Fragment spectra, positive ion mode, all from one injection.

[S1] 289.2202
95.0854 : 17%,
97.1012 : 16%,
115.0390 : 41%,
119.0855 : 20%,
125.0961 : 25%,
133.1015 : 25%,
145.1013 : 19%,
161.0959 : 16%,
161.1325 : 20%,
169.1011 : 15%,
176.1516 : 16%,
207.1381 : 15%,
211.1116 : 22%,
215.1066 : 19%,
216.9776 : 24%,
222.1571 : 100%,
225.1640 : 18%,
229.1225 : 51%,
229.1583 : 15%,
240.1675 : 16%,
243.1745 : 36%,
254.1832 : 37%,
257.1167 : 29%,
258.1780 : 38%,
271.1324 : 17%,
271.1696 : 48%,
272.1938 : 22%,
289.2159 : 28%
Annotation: Ion formula probably C15H30NO4+. The selected precursor is its M+1 isotope peak. tR 1167 s.

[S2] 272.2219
83.0858 : 4% "C6H11+ (loss of C9H19NO3)",
95.0855 : 6% "C7H11+ (loss of C8H19NO3)",
97.1013 : 9% "C7H13+ (loss of C8H17NO3)",
111.1169 : 7% "C8H15+ (loss of C7H15NO3)",
123.0804 : 5% "C8H11O+ (loss of C7H19NO2)",
134.1048 : 4%,
176.1518 : 10%,
194.1625 : 9%,
195.1376 : 6% "C12H19O2+ (loss of C3H11NO)",
195.1742 : 8% "C13H23O+ (loss of C2H7NO2)",
204.1466 : 9%,
209.1901 : 6% "C14H25O+ (loss of CH5NO2)",
212.2009 : 20% "C13H26NO+ (loss of C2H4O2)",
222.1571 : 46%,
222.1850 : 16% "C14H24NO+ (loss of CH6O2)",
223.1333 : 5%,
237.1852 : 12% "C15H25O2+ (loss of H2O + NH3)",
240.1676 : 15%,
240.1958 : 100% "C14H26NO2+ (loss of CH4O)",
254.1835 : 8%,
255.1586 : 4%,
255.1959 : 9% "C15H27O3+ (loss of NH3)",
258.1786 : 11%
Annotation: Likely formula C15H29NO3 ([M+H]+, ion C15H30NO3+). tR 1169 s.

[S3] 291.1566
61.0398 : 8%,
109.1013 : 5% "C8H13+ (loss of C7H11NaO4)",
121.1012 : 13% "C9H13+ (loss of C6H11NaO4)",
123.0803 : 6% "C8H11O+ (loss of C7H13NaO3)",
135.0803 : 6% "C9H11O+ (loss of C6H13NaO3)",
135.1170 : 6% "C10H15+ (loss of C5H9NaO4)",
139.1119 : 16% "C9H15O+ (loss of C6H9NaO3)",
140.1152 : 5%,
145.1016 : 5% "C11H13+ (loss of C4H11NaO4)",
171.1168 : 8% "C13H15+ (loss of C2H9NaO4)",
175.1117 : 5% "C12H15O+ (loss of C3H9NaO3)",
185.1324 : 6% "C14H17+ (loss of CH7NaO4)",
213.1270 : 7% "C15H17O+ (loss of H7NaO3)",
217.1220 : 8% "C14H17O2+ (loss of CH7NaO2)",
217.1435 : 38% "C11H21O4+ (loss of C4H3Na)",
217.7768 : 9%,
218.1468 : 6%,
227.1793 : 5%,
231.1380 : 15% "C15H19O2+ (loss of H5NaO2)",
245.0965 : 7%,
245.1537 : 6%,
245.1900 : 8%,
259.1119 : 5%,
259.1328 : 11%,
273.1476 : 10%,
273.1850 : 18%,
277.1225 : 19%,
291.1569 : 100% "precursor"
Annotation: Ion formula probably C15H24NaO4+. Another ion of the same compound would help confirm this. tR 1170 s.

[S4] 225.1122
57.0702 : 12% "C4H9+ (loss of C8H8O4)",
69.0700 : 10% "C5H9+ (loss of C7H8O4)",
81.0699 : 17% "C6H9+ (loss of C6H8O4)",
95.0856 : 25% "C7H11+ (loss of C5H6O4)",
105.0700 : 10% "C8H9+ (loss of C4H8O4)",
107.0857 : 11% "C8H11+ (loss of C4H6O4)",
109.1013 : 33% "C8H13+ (loss of C4H4O4)",
119.0858 : 14% "C9H11+ (loss of C3H6O4)",
121.1012 : 12% "C9H13+ (loss of C3H4O4)",
123.0805 : 14% "C8H11O+ (loss of C4H6O3)",
123.1168 : 17% "C9H15+ (loss of C3H2O4)",
133.1012 : 20% "C10H13+ (loss of C2H4O4)",
137.1328 : 10% "C10H17+ (loss of C2O4)",
147.1169 : 24% "C11H15+ (loss of CH2O4)",
149.1327 : 12%,
151.1120 : 15% "C10H15O+ (loss of C2H2O3)",
151.1481 : 14%,
165.0913 : 12% "C10H13O2+ (loss of C2H4O2)",
165.1275 : 17%,
165.1641 : 10%,
175.1118 : 10%,
175.1483 : 11%,
189.1640 : 13%,
193.1224 : 40%,
197.1538 : 10%,
207.1381 : 12%,
207.1748 : 15%,
225.1123 : 100% "precursor"
Annotation: Likely formula C12H16O4 ([M+H]+, ion C12H17O4+). tR 1184 s.

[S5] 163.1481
55.0546 : 18% "C4H7+ (loss of C8H12)",
57.0702 : 40% "C4H9+ (loss of C8H10)",
67.0543 : 3% "C5H7+ (loss of C7H12)",
79.0543 : 6% "C6H7+ (loss of C6H12)",
81.0699 : 13% "C6H9+ (loss of C6H10)",
83.0855 : 12% "C6H11+ (loss of C6H8)",
89.0597 : 70%,
93.0699 : 15% "C7H9+ (loss of C5H10)",
95.0856 : 13% "C7H11+ (loss of C5H8)",
101.0962 : 26%,
105.0336 : 6%,
107.0703 : 26%,
107.0856 : 34% "C8H11+ (loss of C4H8)",
117.0699 : 7%,
121.0648 : 11%,
121.1012 : 28% "C9H13+ (loss of C3H6)",
135.0805 : 4%,
135.1169 : 12% "C10H15+ (loss of C2H4)",
145.0650 : 10%,
163.1482 : 100% "precursor"
Annotation: Composition C12H19+; not identified further. Another ion of the same compound would help confirm this. tR 1186 s.

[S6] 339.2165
95.0854 : 64% "C7H11+",
107.0856 : 28% "C8H11+",
109.1012 : 37% "C8H13+",
119.0857 : 33% "C9H11+",
121.1012 : 48% "C9H13+",
123.0804 : 29% "C8H11O+",
133.1013 : 31% "C10H13+",
135.1171 : 31% "C10H15+",
137.0962 : 35% "C9H13O+",
149.0964 : 39% "C10H13O+ (loss of C9H18O4)",
159.1170 : 31% "C12H15+ (loss of C7H16O5)",
173.0958 : 42% "C12H13O+ (loss of C7H18O4)",
197.1324 : 27%,
219.1742 : 29% "C15H23O+ (loss of C4H8O4)",
223.1116 : 27% "C16H15O+ (loss of C3H16O4)",
239.1433 : 25% "C17H19O+ (loss of C2H12O4)",
247.1328 : 26%,
247.1690 : 39% "C16H23O2+ (loss of C3H8O3)",
257.1530 : 46% "C17H21O2+ (loss of C2H10O3)",
261.1852 : 46% "C17H25O2+ (loss of C2H6O3)",
275.1640 : 100% "C17H23O3+ (loss of C2H8O2)",
279.1591 : 31% "C16H23O4+ (loss of C3H8O)",
279.1954 : 38% "C17H27O3+ (loss of C2H4O2)",
289.1798 : 60% "C18H25O3+ (loss of CH6O2)",
307.1537 : 30%,
307.1908 : 98% "C18H27O4+ (loss of CH4O)",
321.2422 : 27%,
339.2154 : 63% "precursor"
Annotation: Likely formula C19H30O5 ([M+H]+, ion C19H31O5+). tR 1187 s.

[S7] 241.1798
57.0702 : 16% "C4H9+ (loss of C10H16O3)",
69.0699 : 25% "C5H9+ (loss of C9H16O3)",
81.0699 : 27% "C6H9+ (loss of C8H16O3)",
83.0856 : 21% "C6H11+ (loss of C8H14O3)",
95.0855 : 47% "C7H11+ (loss of C7H14O3)",
97.1012 : 21% "C7H13+ (loss of C7H12O3)",
107.0856 : 39% "C8H11+ (loss of C6H14O3)",
109.1013 : 25% "C8H13+ (loss of C6H12O3)",
121.1013 : 33% "C9H13+ (loss of C5H12O3)",
123.1168 : 17% "C9H15+ (loss of C5H10O3)",
134.0966 : 30%,
135.1168 : 31% "C10H15+ (loss of C4H10O3)",
137.1326 : 20% "C10H17+ (loss of C4H8O3)",
139.0754 : 21% "C8H11O2+ (loss of C6H14O)",
149.1326 : 35% "C11H17+ (loss of C3H8O3)",
153.0911 : 22% "C9H13O2+ (loss of C5H12O)",
163.1481 : 100% "C12H19+ (loss of C2H6O3)",
167.1066 : 22% "C10H15O2+ (loss of C4H10O)",
167.1432 : 29% "C11H19O+ (loss of C3H6O2)",
173.1326 : 25% "C13H17+ (loss of CH8O3)",
174.1279 : 33%,
181.1587 : 28% "C12H21O+ (loss of C2H4O2)",
191.1432 : 46% "C13H19O+ (loss of CH6O2)",
200.2011 : 51%,
209.1537 : 98% "C13H21O2+ (loss of CH4O)",
223.1119 : 20%,
223.1695 : 37% "C14H23O2+ (loss of H2O)",
241.1796 : 22% "precursor"
Annotation: Likely formula C14H24O3 ([M+H]+, ion C14H25O3+). tR 1217 s.

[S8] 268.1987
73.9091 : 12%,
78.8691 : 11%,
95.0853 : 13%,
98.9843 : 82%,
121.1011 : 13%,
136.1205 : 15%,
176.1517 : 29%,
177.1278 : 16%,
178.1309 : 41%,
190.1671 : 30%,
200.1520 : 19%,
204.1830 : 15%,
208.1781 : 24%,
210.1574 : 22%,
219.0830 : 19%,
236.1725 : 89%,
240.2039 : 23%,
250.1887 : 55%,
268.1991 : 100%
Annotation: Ion formula probably C16H27O3+. The selected precursor is its M+1 isotope peak. tR 1242 s.

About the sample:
Source given for the study: environmental samples
Material: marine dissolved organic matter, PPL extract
Extract: PPL solid-phase extraction
Method: laboratory 24
Data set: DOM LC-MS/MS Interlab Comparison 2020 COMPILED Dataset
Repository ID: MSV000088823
